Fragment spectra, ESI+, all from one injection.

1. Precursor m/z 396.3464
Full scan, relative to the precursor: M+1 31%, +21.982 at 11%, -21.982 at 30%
mz:86.0968, RelativeIntensity:82.4, id:C5H12N+ | mz:132.1017, RelativeIntensity:100.0, id:C6H14NO2+ | mz:301.2147, RelativeIntensity:11.7 | mz:396.3459, RelativeIntensity:8.2, id:C24H46NO3+ precursor
Interpretation: Probably FA 18:1 amide of leucine, C24H45NO3, as [M+H]+. RT 3.9 min. CE 25.

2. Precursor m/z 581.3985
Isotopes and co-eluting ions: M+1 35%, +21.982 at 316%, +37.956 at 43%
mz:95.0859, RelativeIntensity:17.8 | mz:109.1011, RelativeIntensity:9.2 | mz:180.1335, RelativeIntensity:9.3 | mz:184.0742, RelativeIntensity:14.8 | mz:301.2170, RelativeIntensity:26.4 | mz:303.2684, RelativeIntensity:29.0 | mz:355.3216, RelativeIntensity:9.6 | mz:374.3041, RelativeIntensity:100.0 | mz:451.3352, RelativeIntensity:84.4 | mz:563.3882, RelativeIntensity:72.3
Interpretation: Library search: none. No formula scored well. Small ions: 109.1011 C8H13+, 95.0859 C7H11+. RT 4.0 min. CE 25.

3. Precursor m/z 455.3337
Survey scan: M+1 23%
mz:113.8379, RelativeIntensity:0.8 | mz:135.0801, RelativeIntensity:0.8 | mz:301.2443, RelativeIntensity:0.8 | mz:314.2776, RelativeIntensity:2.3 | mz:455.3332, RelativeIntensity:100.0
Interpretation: Tentative composition C24H48NaO6+. This ion alone may not settle the call. RT 4.0 min. CE 25.

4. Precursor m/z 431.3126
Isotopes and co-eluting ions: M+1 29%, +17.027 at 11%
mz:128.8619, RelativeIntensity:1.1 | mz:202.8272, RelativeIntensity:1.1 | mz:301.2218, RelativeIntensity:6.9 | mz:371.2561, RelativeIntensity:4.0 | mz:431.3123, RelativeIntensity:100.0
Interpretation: Tentative composition C25H44NaO4+. This ion alone may not settle the call. RT 4.0 min. CE 25.

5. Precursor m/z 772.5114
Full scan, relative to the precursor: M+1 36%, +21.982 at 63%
mz:86.0967, RelativeIntensity:4.5, id:C5H12N+ | mz:184.0730, RelativeIntensity:100.0, id:C5H15NO4P+ | mz:772.5102, RelativeIntensity:17.1, id:C41H75NO10P+ precursor
Interpretation: Tentative composition C41H75NO10P+. Class: Glycerophospholipids. RT 4.0 min. CE 25.

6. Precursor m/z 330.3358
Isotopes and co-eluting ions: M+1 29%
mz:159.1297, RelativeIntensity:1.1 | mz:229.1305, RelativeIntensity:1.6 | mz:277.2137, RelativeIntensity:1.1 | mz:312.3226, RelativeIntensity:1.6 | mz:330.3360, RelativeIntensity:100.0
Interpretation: Tentative composition C20H44NO2+. RT 4.1 min. CE 25.

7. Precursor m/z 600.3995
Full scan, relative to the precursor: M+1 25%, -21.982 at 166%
mz:86.0967, RelativeIntensity:9.4, id:C5H12N+ | mz:104.1072, RelativeIntensity:76.9, id:C5H14NO+ | mz:133.0857, RelativeIntensity:4.6 | mz:146.9813, RelativeIntensity:10.2, id:C2H5NaO4P+ | mz:541.3253, RelativeIntensity:100.0, id:C27H51NaO7P+ loss of C3H9N | mz:600.4000, RelativeIntensity:29.5, id:C30H60NNaO7P+ precursor
Interpretation: C30H60NNaO7P+; most likely C30H60NO7P as [M+Na]+. No structure assigned. Class: Glycerophospholipids. RT 4.1 min. CE 25.

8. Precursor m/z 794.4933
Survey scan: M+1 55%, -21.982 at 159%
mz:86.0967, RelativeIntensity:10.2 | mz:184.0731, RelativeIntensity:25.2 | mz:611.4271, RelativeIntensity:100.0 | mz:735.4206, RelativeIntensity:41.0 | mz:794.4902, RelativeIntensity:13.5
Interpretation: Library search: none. No formula scored well. Mass differences fit C3H9N to 735.4206. Small ions: 86.0967 C5H12N+. RT 4.1 min. CE 25.

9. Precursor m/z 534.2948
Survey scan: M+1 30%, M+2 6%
mz:86.0968, RelativeIntensity:11.3, id:C5H12N+ | mz:104.1072, RelativeIntensity:100.0, id:C5H14NO+ | mz:226.7568, RelativeIntensity:4.4 | mz:475.2205, RelativeIntensity:43.9 | mz:534.2953, RelativeIntensity:23.2, id:C24H50KNO7P+ precursor
Interpretation: Probably LPC 16:0, C24H50NO7P, as [M+K]+. RT 4.1 min. CE 25.

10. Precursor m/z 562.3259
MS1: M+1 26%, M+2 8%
mz:86.0968, RelativeIntensity:10.0, id:C5H12N+ | mz:104.1072, RelativeIntensity:100.0, id:C5H14NO+ | mz:503.2500, RelativeIntensity:38.2 | mz:562.3209, RelativeIntensity:21.9
Interpretation: Tentatively the lipid LPC 18:0 (C26H54NO7P, [M+K]+). RT 4.1 min. CE 25.

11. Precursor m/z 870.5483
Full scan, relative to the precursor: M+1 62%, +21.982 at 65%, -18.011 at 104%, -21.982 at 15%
mz:86.0968, RelativeIntensity:7.2, id:C5H12N+ | mz:184.0730, RelativeIntensity:100.0, id:C5H15NO4P+ | mz:573.4860, RelativeIntensity:6.0 | mz:811.4611, RelativeIntensity:4.0
Interpretation: Tentative composition C46H81NO12P+. RT 4.1 min. CE 25.
Candidates, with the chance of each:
CCCCCC(O)C=CC1C(=O)CC(O)C1CCCCCCC(=O)OC(COC(=O)CCCCCCCCc1oc(CCC)c(C)c1C)COP(=O)(O)OCC[N+](C)(C)C as [M+H]+ 15%
CCCCCC(O)C=CC1C(=O)CC(O)C1CCCCCCC(=O)OCC(COP(=O)(O)OCC[N+](C)(C)C)OC(=O)CCCCCCCCc1oc(CCC)c(C)c1C as [M+H]+ 8%
CCC=CCC(C=CC1C2CC(OO2)C1CC=CCCCC(=O)OC(COC(=O)CCCCCCCC=CCCCCCCCC)COP(=O)([O-])OCC[N+](C)(C)C)OO as [M+H]+ 3%
none of these 74%

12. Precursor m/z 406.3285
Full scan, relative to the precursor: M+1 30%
mz:81.4280, RelativeIntensity:3.5 | mz:126.2271, RelativeIntensity:3.7 | mz:148.4001, RelativeIntensity:3.9 | mz:301.2415, RelativeIntensity:7.7 | mz:360.3229, RelativeIntensity:81.9, id:C22H43NNaO+ loss of CH2O2 | mz:406.3286, RelativeIntensity:100.0, id:C23H45NNaO3+ precursor
Interpretation: Tentative composition C23H45NNaO3+. RT 4.1 min. CE 25.

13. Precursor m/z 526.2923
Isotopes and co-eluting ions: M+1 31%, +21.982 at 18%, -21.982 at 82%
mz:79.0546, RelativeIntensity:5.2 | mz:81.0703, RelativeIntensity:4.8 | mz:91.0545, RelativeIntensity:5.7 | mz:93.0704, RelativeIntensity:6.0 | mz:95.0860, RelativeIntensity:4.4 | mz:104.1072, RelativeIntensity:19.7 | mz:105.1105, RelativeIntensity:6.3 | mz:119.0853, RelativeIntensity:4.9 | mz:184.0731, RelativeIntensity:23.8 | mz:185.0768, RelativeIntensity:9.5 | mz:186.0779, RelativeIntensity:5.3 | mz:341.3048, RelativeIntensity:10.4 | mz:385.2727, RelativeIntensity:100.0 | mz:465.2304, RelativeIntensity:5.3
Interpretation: Tentative composition C27H45NO7P+. RT 4.2 min. CE 25.

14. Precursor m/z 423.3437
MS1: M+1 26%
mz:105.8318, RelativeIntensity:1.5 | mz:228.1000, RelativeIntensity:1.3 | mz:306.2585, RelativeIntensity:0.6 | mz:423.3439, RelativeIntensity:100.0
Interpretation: Tentative composition C24H48NaO4+. A better scan would help confirm this. RT 4.2 min. CE 25.

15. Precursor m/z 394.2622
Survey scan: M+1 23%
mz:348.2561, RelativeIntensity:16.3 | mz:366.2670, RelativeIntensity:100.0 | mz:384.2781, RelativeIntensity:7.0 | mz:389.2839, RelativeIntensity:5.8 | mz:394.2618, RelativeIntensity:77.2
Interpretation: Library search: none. Formula candidates: C19H40NO5S+ (54% of fragment height). Top candidate: [M+H]+ of C19H39NO5S. If C19H40NO5S+: peaks explained: 366.2670 C18H40NO4S+, 348.2561 C18H38NO3S+. RT 4.2 min. CE 25.

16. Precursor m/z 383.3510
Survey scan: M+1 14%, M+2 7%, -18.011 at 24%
mz:81.0705, RelativeIntensity:7.6, id:C6H9+ | mz:109.1013, RelativeIntensity:100.0, id:C8H13+ | mz:127.1112, RelativeIntensity:8.2, id:C8H15O+
Interpretation: C24H47O3+; most likely C24H46O3 as [M+H]+. No structure assigned. Class: Fatty Acyls. RT 4.2 min. CE 25.

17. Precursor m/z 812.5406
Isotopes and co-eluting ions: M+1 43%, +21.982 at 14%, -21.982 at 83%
mz:86.0968, RelativeIntensity:10.0, id:C5H12N+ | mz:184.0730, RelativeIntensity:15.5 | mz:629.4739, RelativeIntensity:100.0 | mz:753.4664, RelativeIntensity:54.3, id:C39H71NaO10P+ loss of C3H9N | mz:812.5389, RelativeIntensity:24.4, id:C42H80NNaO10P+ precursor
Interpretation: Probably PC 34:2;O2, C42H80NO10P, as [M+Na]+. This ion alone may not settle the call. RT 4.2 min. CE 25.

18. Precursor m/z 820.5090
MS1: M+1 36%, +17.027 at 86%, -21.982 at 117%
mz:86.0966, RelativeIntensity:12.4, id:C5H12N+ | mz:184.0729, RelativeIntensity:66.4 | mz:523.4681, RelativeIntensity:5.1 | mz:547.4710, RelativeIntensity:8.6 | mz:575.5011, RelativeIntensity:6.4, id:C35H68NaO4+ | mz:637.4432, RelativeIntensity:100.0 | mz:761.4363, RelativeIntensity:45.4, id:C40H67NaO10P+ loss of C3H9N | mz:820.4992, RelativeIntensity:16.3
Interpretation: Tentative composition C43H76NNaO10P+. Class: Glycerophospholipids. RT 4.2 min. CE 25.
Candidates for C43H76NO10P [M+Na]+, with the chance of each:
CCCCCCCCCCCCCCC(=O)OCC(COP(=O)([O-])OCC[N+](C)(C)C)OC(=O)CCCC=CCC1C=CC(=O)C1C=CC(O)CCCCC 8%
CCCCCCCCCCCCCCC(=O)OC(COC(=O)CCCC=CCC1C=CC(=O)C1C=CC(O)CCCCC)COP(=O)([O-])OCC[N+](C)(C)C 5%
none of these 87%

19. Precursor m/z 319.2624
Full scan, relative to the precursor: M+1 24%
mz:81.0703, RelativeIntensity:10.2, id:C6H9+ | mz:93.0701, RelativeIntensity:9.5, id:C7H9+ | mz:95.0857, RelativeIntensity:12.0, id:C7H11+ | mz:107.0856, RelativeIntensity:7.7, id:C8H11+ | mz:121.1011, RelativeIntensity:17.9, id:C9H13+ | mz:133.1012, RelativeIntensity:8.0, id:C10H13+ | mz:135.1166, RelativeIntensity:10.7, id:C10H15+ | mz:177.1638, RelativeIntensity:11.3, id:C13H21+ | mz:203.1788, RelativeIntensity:10.1 | mz:235.1688, RelativeIntensity:8.1, id:C15H23O2+ loss of C6H12 | mz:245.2257, RelativeIntensity:16.7 | mz:269.2253, RelativeIntensity:14.5 | mz:287.2360, RelativeIntensity:20.7 | mz:319.2624, RelativeIntensity:100.0, id:C21H35O2+ precursor
Interpretation: Tentatively the lipid FA 20:4 methyl ester (C21H34O2, [M+H]+). RT 4.2 min. CE 25.

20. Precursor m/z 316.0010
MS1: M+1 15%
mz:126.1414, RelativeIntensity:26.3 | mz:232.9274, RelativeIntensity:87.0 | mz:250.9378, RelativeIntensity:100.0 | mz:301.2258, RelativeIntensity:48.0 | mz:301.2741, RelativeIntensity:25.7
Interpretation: Likely inorganic or metal-containing ion. RT 4.3 min. CE 25.

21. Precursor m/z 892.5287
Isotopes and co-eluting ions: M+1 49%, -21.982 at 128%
mz:86.0968, RelativeIntensity:54.3, id:C5H12N+ | mz:146.9820, RelativeIntensity:30.7, id:C2H5NaO4P+ | mz:184.0729, RelativeIntensity:55.3 | mz:301.2332, RelativeIntensity:14.4 | mz:591.4018, RelativeIntensity:100.0 | mz:605.4187, RelativeIntensity:49.2 | mz:647.4613, RelativeIntensity:14.1 | mz:649.4430, RelativeIntensity:70.2 | mz:709.4713, RelativeIntensity:72.4 | mz:715.3936, RelativeIntensity:49.0, id:C38H61NaO9P+ | mz:729.4052, RelativeIntensity:12.6 | mz:773.4296, RelativeIntensity:17.5 | mz:774.4634, RelativeIntensity:15.1 | mz:833.4524, RelativeIntensity:59.5
Interpretation: Tentative composition C46H80NNaO12P+. RT 4.3 min. CE 25.

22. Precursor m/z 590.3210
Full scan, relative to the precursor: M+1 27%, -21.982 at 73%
mz:86.0968, RelativeIntensity:20.5, id:C5H12N+ | mz:104.1072, RelativeIntensity:23.5, id:C5H14NO+ | mz:146.9814, RelativeIntensity:59.2, id:C2H5NaO4P+ | mz:385.2723, RelativeIntensity:17.0 | mz:407.2548, RelativeIntensity:33.7 | mz:531.2469, RelativeIntensity:100.0 | mz:590.3183, RelativeIntensity:23.9, id:C30H50NNaO7P+ precursor
Interpretation: The ion is C30H50NNaO7P+. Class: Glycerophospholipids. RT 4.3 min. CE 25.

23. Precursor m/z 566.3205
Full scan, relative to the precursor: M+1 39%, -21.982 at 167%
mz:86.0968, RelativeIntensity:20.6, id:C5H12N+ | mz:104.1072, RelativeIntensity:21.7, id:C5H14NO+ | mz:146.9814, RelativeIntensity:66.0, id:C2H5NaO4P+ | mz:184.0731, RelativeIntensity:5.1 | mz:361.2724, RelativeIntensity:12.9, id:C21H38NaO3+ | mz:383.2545, RelativeIntensity:24.8 | mz:507.2473, RelativeIntensity:100.0, id:C25H41NaO7P+ loss of C3H9N | mz:566.3148, RelativeIntensity:28.6
Interpretation: Probably LPC 20:4, C28H50NO7P, as [M+Na]+. RT 4.3 min. CE 25.

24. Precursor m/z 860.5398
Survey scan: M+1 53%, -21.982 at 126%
mz:86.0958, RelativeIntensity:9.8, id:C5H12N+ | mz:184.0731, RelativeIntensity:21.5 | mz:677.4742, RelativeIntensity:100.0 | mz:801.4655, RelativeIntensity:42.4 | mz:860.5386, RelativeIntensity:19.4, id:C46H80NNaO10P+ precursor
Interpretation: Probably PC 38:6;O2, C46H80NO10P, as [M+Na]+. RT 4.3 min. CE 25.

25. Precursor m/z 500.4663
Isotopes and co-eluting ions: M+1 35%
mz:114.0551, RelativeIntensity:1.4, id:C5H8NO2+ | mz:125.1115, RelativeIntensity:1.0 | mz:200.2004, RelativeIntensity:4.8, id:C12H26NO+ | mz:244.1981, RelativeIntensity:0.9 | mz:244.2266, RelativeIntensity:22.1, id:C14H30NO2+ | mz:262.2390, RelativeIntensity:1.0, id:C14H32NO3+ | mz:283.2625, RelativeIntensity:21.1 | mz:337.2726, RelativeIntensity:1.1 | mz:438.4304, RelativeIntensity:2.7, id:C28H56NO2+ loss of C2H6O2 | mz:457.2352, RelativeIntensity:2.2 | mz:500.4671, RelativeIntensity:100.0, id:C30H62NO4+ precursor
Interpretation: C30H62NO4+; most likely C30H61NO4 as [M+H]+. No structure assigned. RT 4.3 min. CE 25.
Candidates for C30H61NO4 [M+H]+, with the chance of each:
CCCCCCCCCCCCCCCC(=O)OCCN(CCCCCCCC)CCOCCO (in silico) 20%
none of these 80%

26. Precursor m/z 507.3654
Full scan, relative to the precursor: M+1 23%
mz:126.8357, RelativeIntensity:1.4 | mz:146.9816, RelativeIntensity:3.8 | mz:184.0727, RelativeIntensity:1.1, id:C9H12O4+• | mz:195.0989, RelativeIntensity:8.1, id:C9H16NaO3+ | mz:251.1258, RelativeIntensity:4.2, id:C12H20NaO4+ | mz:301.2083, RelativeIntensity:0.9 | mz:301.2406, RelativeIntensity:0.9 | mz:313.2726, RelativeIntensity:2.6 | mz:361.2721, RelativeIntensity:0.7, id:C21H38NaO3+ | mz:383.2568, RelativeIntensity:1.1 | mz:457.0053, RelativeIntensity:0.6 | mz:466.1417, RelativeIntensity:1.2 | mz:484.1561, RelativeIntensity:1.2 | mz:507.3644, RelativeIntensity:100.0, id:C28H52NaO6+ precursor
Interpretation: Tentative composition C28H52NaO6+. RT 4.3 min. CE 25.

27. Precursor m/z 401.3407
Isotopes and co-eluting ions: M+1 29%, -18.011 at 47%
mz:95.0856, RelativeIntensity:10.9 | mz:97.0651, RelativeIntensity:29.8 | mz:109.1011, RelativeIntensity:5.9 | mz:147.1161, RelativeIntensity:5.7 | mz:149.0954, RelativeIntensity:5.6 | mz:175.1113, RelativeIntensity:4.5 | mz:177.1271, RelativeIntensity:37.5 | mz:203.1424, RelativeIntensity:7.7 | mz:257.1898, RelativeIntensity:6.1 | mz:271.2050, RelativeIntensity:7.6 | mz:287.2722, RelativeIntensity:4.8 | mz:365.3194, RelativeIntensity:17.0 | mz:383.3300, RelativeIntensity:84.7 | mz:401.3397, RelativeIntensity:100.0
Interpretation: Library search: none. Formula candidates: C27H45O2+ (78% of fragment height). If C27H45O2+: peaks explained: 383.3300 C27H43O+, 365.3194 C27H41+, 271.2050 C19H27O+, 257.1898 C18H25O+, 177.1271 C12H17O+, 175.1113 C12H15O+, 149.0954 C10H13O+, 109.1011 C8H13+, 97.0651 C6H9O+, 95.0856 C7H11+. RT 4.3 min. CE 25.

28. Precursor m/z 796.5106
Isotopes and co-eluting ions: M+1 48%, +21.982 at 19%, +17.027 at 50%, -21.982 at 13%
mz:86.0968, RelativeIntensity:4.5, id:C5H12N+ | mz:184.0730, RelativeIntensity:100.0, id:C5H15NO4P+ | mz:313.2737, RelativeIntensity:6.9, id:C19H37O3+ | mz:637.4813, RelativeIntensity:18.6 | mz:796.5045, RelativeIntensity:6.9
Interpretation: Probably PS 37:5, C43H74NO10P, as [M+H]+. RT 4.4 min. CE 25.

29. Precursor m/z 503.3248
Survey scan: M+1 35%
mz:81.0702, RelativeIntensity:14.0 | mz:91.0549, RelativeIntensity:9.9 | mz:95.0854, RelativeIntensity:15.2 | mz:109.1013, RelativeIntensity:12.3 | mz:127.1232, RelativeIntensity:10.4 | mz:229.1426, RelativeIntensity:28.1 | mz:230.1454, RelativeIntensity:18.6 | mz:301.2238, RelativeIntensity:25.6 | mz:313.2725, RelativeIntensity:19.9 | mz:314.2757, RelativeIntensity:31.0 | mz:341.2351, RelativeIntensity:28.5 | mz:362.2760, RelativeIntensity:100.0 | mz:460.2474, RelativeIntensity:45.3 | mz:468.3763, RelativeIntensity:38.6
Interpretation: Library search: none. No formula scored well. Small ions: 127.1232 C7H15N2+, 109.1013 C8H13+, 95.0854 C7H11+, 91.0549 C7H7+, 81.0702 C6H9+. RT 4.4 min. CE 25.

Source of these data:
Mass spectrometer: Thermo Q Exactive Plus Orbitrap
Method: positive mode, reversed phase C18
Run type: pooled QC
Sample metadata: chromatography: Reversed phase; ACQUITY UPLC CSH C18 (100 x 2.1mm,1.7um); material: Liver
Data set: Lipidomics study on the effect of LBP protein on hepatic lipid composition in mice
